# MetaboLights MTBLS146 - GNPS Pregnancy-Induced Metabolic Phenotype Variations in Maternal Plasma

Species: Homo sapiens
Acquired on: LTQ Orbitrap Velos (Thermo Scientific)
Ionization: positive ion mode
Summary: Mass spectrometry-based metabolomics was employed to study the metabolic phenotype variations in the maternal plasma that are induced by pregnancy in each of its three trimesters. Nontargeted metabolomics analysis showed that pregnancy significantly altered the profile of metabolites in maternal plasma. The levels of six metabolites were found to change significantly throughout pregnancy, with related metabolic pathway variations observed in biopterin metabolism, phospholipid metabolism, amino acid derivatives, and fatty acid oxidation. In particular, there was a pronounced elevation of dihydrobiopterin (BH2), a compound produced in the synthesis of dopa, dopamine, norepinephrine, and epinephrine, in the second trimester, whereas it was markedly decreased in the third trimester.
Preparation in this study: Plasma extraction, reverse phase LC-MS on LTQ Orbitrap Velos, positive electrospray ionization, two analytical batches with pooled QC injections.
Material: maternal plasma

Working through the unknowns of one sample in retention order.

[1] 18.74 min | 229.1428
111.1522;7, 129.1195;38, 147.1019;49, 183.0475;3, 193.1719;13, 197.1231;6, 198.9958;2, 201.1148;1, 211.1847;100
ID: The ion is C12H21O4+. A better scan would help confirm this. Much of the strong signal is not assigned to this ion.

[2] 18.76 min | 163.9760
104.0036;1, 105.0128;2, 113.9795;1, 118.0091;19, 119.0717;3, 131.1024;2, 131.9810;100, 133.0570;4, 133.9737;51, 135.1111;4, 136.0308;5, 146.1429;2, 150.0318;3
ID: Reads as inorganic or metal-containing ion. A better scan would help confirm this. (p = 0.64)

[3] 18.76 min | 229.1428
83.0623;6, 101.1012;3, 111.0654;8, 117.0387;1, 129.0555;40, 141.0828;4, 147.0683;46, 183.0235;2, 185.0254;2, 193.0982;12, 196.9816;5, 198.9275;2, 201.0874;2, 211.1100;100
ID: Tentative composition C12H21O4+. A better scan would help confirm this. Much of the strong signal is not assigned to this ion.
